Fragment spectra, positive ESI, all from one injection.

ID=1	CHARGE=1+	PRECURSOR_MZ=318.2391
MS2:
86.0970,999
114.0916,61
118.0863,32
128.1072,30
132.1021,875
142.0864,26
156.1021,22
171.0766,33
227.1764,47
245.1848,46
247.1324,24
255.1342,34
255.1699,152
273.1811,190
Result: Neutral losses: C2H7N to 273.1811. By mass alone: 132.1021 C6H14NO2+, 114.0916 C6H12NO+, 86.0970 C5H12N+. Possible markers: 86.0970 (leucine or isoleucine immonium). Candidate ion formulas, none certain: C15H32N3O4+ (score 0.39, explains 80%). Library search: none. Eluted at 4.3 min.

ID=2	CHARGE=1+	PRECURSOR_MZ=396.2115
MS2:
116.0709,999 (C5H10NO2+)
120.0811,159 (C8H10N+)
121.0844,105
136.0757,71 (C8H10NO+)
154.0863,180 (C8H12NO2+)
164.0706,181 (C9H10NO2+)
182.0815,235 (C9H12NO3+)
235.1439,150 (C13H19N2O2+)
237.1234,197 (C12H17N2O3+)
253.1546,593 (C13H21N2O3+)
263.1393,58 (C14H19N2O3+)
281.1491,54 (C14H21N2O4+)
350.2081,66 (C18H28N3O4+ (CH2O2 lost))
396.2113,225 (precursor)
Result: C19H30N3O6+; most likely C19H29N3O6 as [M+H]+. No structure assigned. This scan alone may not settle the call. (p = 0.72). Eluted at 4.3 min.

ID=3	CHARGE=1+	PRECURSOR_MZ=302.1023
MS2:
86.0971,376
117.0702,790 (C9H9+)
130.0500,91 (C5H8NO3+)
132.1021,173
143.0814,148
145.0650,107 (C10H9O+)
173.0599,999 (C11H9O2+)
203.1438,58
221.1537,99
231.1388,66
249.1485,121
256.1087,117
261.1223,62
267.1593,160
Result: Best ion formula, uncertain: C16H16NO5+. (p = 0.75). Eluted at 4.3 min.

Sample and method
Organism: Alteromonas
Acquired on: Q Exactive
Preparation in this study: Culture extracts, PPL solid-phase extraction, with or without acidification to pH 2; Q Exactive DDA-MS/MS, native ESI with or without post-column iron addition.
Genotype: wild type
Extract: PPL SPE, acidified to pH 2
Medium: iron-free medium
Method: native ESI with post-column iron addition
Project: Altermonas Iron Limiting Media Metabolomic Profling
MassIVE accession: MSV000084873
